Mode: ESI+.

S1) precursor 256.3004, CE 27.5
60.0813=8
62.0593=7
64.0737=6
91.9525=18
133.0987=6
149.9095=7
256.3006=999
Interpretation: The ion is C17H38N+. This scan alone may not settle the call. RT 1348 s.

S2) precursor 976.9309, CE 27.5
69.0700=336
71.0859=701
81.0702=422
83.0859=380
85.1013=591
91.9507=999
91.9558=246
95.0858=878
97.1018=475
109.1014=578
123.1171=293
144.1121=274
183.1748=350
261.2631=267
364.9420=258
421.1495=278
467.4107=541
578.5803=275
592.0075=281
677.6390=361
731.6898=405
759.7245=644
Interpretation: The ion is C62H122NO6+. Class: Glycerolipids. This scan alone may not settle the call. RT 1349 s.
Fragment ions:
m/z 759.7245 C50H95O4+
m/z 731.6898 C48H91O4+
m/z 467.4107 C29H55O4+
m/z 183.1748 C12H23O+
m/z 123.1171 C9H15+
m/z 109.1014 C8H13+
m/z 97.1018 C7H13+
m/z 95.0858 C7H11+
m/z 85.1013 C6H13+
m/z 83.0859 C6H11+
m/z 81.0702 C6H9+
m/z 71.0859 C5H11+
m/z 69.0700 C5H9+

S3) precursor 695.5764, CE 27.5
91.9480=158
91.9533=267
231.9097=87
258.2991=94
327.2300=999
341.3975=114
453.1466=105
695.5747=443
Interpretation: Probably CE 20:4, C47H76O2, as [M+Na]+. Another ion of the same compound would help confirm this. RT 1349 s.

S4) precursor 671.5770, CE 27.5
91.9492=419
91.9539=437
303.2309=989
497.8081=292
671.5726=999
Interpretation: Tentative composition C45H76NaO2+. Another ion of the same compound would help confirm this. RT 1349 s.

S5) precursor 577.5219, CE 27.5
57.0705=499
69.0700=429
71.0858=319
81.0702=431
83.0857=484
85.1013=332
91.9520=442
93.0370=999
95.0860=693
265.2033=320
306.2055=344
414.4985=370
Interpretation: Tentative composition C37H69O4+. Class: Glycerolipids. This scan alone may not settle the call. RT 1350 s.
Fragment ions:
m/z 95.0860 C7H11+
m/z 85.1013 C6H13+
m/z 83.0857 C6H11+
m/z 81.0702 C6H9+
m/z 71.0858 C5H11+
m/z 69.0700 C5H9+
m/z 57.0705 C4H9+

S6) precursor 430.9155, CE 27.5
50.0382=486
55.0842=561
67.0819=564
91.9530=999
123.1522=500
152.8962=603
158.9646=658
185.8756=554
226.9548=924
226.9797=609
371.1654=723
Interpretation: Reads as inorganic or metal-containing ion. This scan alone may not settle the call. RT 1350 s.

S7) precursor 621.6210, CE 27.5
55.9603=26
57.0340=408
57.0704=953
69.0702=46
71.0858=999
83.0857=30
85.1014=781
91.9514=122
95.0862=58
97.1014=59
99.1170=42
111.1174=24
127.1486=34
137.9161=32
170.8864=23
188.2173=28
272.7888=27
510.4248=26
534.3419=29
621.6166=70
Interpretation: By mass alone: 97.1014 C7H13+, 95.0862 C7H11+, 85.1014 C6H13+, 71.0858 C5H11+, 57.0704 C4H9+, 57.0340 C3H5O+. Candidate ion formulas, none certain: C41H81O3+ 0.37. RT 1351 s.

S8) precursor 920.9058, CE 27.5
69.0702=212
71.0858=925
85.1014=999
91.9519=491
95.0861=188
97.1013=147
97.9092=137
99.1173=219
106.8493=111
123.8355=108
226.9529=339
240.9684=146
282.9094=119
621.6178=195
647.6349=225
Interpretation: By mass alone: 99.1173 C7H15+, 97.1013 C7H13+, 95.0861 C7H11+, 85.1014 C6H13+, 71.0858 C5H11+, 69.0702 C5H9+. RT 1351 s.

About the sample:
Organism: Mus musculus
Mass spectrometer: Thermo Q Exactive Orbitrap
Study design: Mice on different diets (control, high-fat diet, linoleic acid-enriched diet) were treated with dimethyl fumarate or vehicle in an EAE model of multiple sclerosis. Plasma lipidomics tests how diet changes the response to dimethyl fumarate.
This injection: medium: linoleic acid-enriched diet; material: blood plasma; treatment: dimethyl fumarate; sample source: Plasma; chromatography: Reversed phase; Thermo Acclaim C30 (150 x 2.1mm,3um)
Dataset: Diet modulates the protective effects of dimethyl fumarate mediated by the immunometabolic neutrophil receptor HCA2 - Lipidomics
